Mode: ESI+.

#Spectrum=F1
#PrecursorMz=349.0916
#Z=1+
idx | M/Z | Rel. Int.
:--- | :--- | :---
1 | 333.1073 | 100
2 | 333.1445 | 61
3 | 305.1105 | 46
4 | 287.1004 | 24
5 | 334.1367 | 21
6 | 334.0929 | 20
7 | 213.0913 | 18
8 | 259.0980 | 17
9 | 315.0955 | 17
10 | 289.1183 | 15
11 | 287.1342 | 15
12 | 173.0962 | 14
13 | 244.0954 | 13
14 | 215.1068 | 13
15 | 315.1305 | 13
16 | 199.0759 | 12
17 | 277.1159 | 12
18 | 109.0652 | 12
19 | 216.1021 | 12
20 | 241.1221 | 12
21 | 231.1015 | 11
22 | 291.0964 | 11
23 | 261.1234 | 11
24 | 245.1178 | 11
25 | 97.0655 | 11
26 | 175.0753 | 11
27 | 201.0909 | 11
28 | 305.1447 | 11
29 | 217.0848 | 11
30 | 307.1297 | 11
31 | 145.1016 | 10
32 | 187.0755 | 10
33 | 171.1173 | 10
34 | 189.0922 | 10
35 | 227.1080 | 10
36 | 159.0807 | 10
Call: By mass alone: 173.0962 C12H13O+, 145.1016 C11H13+, 109.0652 C7H9O+, 97.0655 C6H9O+. No formula scored well. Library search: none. RT = 115 s

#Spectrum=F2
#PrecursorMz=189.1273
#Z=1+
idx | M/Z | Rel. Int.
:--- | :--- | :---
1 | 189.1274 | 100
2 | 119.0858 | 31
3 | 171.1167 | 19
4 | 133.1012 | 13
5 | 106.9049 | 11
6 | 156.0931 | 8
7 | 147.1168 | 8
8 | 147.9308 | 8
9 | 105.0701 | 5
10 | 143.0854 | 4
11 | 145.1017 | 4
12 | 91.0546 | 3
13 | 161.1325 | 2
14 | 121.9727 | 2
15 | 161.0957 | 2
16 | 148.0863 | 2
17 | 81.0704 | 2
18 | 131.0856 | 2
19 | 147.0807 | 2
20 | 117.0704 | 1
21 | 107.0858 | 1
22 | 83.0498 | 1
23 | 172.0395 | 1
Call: Ion formula probably C13H17O+. Estimated probability 0.86. RT = 611 s.
Fragment ions: 81.0704: C6H9+; 83.0498: C5H7O+; 91.0546: C7H7+ (loss of C6H10O); 105.0701: C8H9+ (loss of C5H8O); 107.0858: C8H11+ (loss of C5H6O); 117.0704: C9H9+ (loss of C4H8O); 119.0858: C9H11+ (loss of C4H6O); 131.0856: C10H11+ (loss of C3H6O); 133.1012: C10H13+ (loss of C3H4O); 143.0854: C11H11+ (loss of C2H6O); 145.1017: C11H13+ (loss of C2H4O); 147.0807: C10H11O+ (loss of C3H6); 147.1168: C11H15+ (loss of C2H2O); 156.0931: C12H12+•; 161.0957: C11H13O+ (loss of C2H4); 161.1325: C12H17+ (loss of CO); 171.1167: C13H15+ (loss of H2O); 189.1274: precursor

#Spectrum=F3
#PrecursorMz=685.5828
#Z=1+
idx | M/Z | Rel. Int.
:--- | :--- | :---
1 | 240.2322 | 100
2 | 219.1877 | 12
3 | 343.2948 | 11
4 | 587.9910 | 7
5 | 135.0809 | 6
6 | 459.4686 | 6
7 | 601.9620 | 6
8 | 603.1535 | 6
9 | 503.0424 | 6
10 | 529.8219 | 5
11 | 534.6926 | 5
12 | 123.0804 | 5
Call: Tentatively Lauramidopropyl betaine, CCCCCCCCCCCC(=O)NCCC[N+](C)(C)CC(=O)[O-] or a related isomer (C19H38N2O3, [2M+H]+). Another ion of the same compound would help confirm this. Estimated probability 0.51. RT = 514 s.
Fragment ions: 123.0804: C8H11O+; 135.0809: C9H11O+; 240.2322: C15H30NO+; 459.4686: C31H59N2+

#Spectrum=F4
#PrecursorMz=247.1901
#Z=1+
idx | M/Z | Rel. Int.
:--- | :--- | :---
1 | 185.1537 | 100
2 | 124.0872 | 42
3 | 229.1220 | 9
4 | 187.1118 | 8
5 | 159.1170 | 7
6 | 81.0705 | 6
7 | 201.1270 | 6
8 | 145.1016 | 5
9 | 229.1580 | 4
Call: C13H27O4+; most likely C13H26O4 as [M+H]+. No structure assigned. Estimated probability 0.85. RT = 581 s.
Chance of each structure for C13H26O4 [M+H]+: 19% 2-(2-hydroxyethoxy)ethyl nonanoate, CCCCCCCCC(=O)OCCOCCO; 5% 2-(2-hydroxyethoxy)ethyl 7-methyloctanoate, CC(C)CCCCCC(=O)OCCOCCO (in silico); 76% something else
Fragment ions: 81.0705: C6H9+; 145.1016: C11H13+; 159.1170: C12H15+ (loss of CH12O4); 185.1537: C11H21O2+ (loss of C2H6O2)

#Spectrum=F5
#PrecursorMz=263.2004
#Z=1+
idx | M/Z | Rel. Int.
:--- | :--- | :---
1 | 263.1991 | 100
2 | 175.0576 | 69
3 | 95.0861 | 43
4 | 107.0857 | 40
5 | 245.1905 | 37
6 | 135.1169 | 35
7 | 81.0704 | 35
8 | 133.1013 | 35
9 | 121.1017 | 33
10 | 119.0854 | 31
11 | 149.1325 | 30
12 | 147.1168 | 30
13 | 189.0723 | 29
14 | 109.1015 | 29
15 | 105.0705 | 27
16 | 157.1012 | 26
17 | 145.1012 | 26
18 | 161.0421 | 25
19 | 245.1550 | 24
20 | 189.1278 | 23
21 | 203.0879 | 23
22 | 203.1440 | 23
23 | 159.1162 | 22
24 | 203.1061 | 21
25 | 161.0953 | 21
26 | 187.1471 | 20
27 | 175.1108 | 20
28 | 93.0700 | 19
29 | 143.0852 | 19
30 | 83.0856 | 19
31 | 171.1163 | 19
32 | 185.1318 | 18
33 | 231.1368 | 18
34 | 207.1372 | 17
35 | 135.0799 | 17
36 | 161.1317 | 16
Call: Mass differences fit H2O to 245.1905. By mass alone: 149.1325 C11H17+, 147.1168 C11H15+, 145.1012 C11H13+, 135.1169 C10H15+, 133.1013 C10H13+, 121.1017 C9H13+, 119.0854 C9H11+, 109.1015 C8H13+, 107.0857 C8H11+, 105.0705 C8H9+, 95.0861 C7H11+, 93.0700 C7H9+, 83.0856 C6H11+, 81.0704 C6H9+. No formula scored well. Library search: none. RT = 579 s

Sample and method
Source given for the study: environmental samples
Mass spectrometer: Q Exactive
Preparation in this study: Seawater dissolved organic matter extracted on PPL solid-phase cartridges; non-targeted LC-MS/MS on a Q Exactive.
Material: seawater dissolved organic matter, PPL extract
Extract: PPL solid-phase extraction
Setting: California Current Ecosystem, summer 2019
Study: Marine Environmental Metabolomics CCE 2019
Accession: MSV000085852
